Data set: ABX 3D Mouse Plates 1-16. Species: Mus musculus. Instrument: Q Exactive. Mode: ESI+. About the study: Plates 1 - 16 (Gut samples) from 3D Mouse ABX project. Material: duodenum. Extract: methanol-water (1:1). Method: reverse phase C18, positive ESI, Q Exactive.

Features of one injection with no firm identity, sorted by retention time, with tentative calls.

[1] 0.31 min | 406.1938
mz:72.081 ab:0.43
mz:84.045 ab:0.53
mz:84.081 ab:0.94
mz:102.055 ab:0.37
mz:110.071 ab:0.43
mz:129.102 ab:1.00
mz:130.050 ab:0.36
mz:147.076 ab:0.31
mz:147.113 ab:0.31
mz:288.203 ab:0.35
Small ions: 147.113 C6H15N2O2+, 147.076 C5H11N2O3+, 130.050 C5H8NO3+, 110.071 C5H8N3+, 102.055 C4H8NO2+, 84.081 C5H10N+, 84.045 C4H6NO+, 72.081 C4H10N+. Tentative formulas, best first: C15H28N5O8+ (score 0.26, explains 96%).

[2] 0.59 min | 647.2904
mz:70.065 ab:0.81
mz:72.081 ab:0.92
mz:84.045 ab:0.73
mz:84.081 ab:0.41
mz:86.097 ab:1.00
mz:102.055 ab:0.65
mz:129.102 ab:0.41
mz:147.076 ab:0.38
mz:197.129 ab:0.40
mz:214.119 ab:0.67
Small ions: 147.076 C5H11N2O3+, 102.055 C4H8NO2+, 86.097 C5H12N+, 84.081 C5H10N+, 84.045 C4H6NO+, 72.081 C4H10N+, 70.065 C4H8N+.

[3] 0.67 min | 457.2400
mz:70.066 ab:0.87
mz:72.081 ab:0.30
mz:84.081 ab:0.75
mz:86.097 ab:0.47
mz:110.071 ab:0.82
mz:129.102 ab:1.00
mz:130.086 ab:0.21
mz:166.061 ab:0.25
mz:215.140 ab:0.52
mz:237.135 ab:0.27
Small ions: 130.086 C6H12NO2+, 110.071 C5H8N3+, 86.097 C5H12N+, 84.081 C5H10N+, 72.081 C4H10N+, 70.066 C4H8N+.

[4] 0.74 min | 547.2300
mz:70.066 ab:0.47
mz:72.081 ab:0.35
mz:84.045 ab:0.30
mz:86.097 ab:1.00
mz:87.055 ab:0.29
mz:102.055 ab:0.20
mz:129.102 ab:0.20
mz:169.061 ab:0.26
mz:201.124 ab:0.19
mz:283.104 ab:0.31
Small ions: 169.061 C7H9N2O3+, 102.055 C4H8NO2+, 87.055 C3H7N2O+, 86.097 C5H12N+, 84.045 C4H6NO+, 72.081 C4H10N+, 70.066 C4H8N+. Tentative formulas, best first: C27H35N2O10+ (score 0.14, explains 93%).

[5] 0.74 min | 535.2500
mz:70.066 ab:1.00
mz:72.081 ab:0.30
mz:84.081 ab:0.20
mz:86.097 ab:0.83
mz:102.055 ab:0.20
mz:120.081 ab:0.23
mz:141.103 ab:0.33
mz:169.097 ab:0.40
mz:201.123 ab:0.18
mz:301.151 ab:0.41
Tentative formulas, best first: C23H39N2O12+ (score 0.85, explains 97%). Under C23H39N2O12+: fragments: 301.151 C11H25O9+, 201.123 C9H17N2O3+, 169.097 C8H13N2O2+, 141.103 C7H13N2O+, 120.081 C8H10N+, 102.055 C4H8NO2+, 86.097 C5H12N+, 84.081 C5H10N+, 72.081 C4H10N+, 70.066 C4H8N+.

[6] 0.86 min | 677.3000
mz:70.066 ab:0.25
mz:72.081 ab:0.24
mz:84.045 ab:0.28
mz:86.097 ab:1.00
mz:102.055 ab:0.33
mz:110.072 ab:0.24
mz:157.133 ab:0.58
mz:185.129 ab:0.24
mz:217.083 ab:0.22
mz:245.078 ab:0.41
Small ions: 110.072 C5H8N3+, 102.055 C4H8NO2+, 86.097 C5H12N+, 84.045 C4H6NO+, 72.081 C4H10N+, 70.066 C4H8N+. Tentative formulas, best first: C27H45N6O14+ (score 0.20, explains 100%).

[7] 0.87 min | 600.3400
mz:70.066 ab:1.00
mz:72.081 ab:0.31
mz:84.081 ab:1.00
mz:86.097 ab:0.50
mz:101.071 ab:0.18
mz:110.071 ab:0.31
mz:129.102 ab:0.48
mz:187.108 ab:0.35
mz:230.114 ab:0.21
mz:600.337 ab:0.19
Small ions: 110.071 C5H8N3+, 101.071 C4H9N2O+, 86.097 C5H12N+, 84.081 C5H10N+, 72.081 C4H10N+, 70.066 C4H8N+. Tentative formulas, best first: C31H46N5O7+ (score 0.12, explains 100%).

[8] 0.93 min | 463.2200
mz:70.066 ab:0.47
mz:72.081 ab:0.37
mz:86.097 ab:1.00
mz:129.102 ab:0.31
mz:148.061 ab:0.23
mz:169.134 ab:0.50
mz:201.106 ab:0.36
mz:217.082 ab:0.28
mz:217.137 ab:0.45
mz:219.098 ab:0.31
Small ions: 169.134 C9H17N2O+, 148.061 C5H10NO4+, 86.097 C5H12N+, 72.081 C4H10N+, 70.066 C4H8N+.
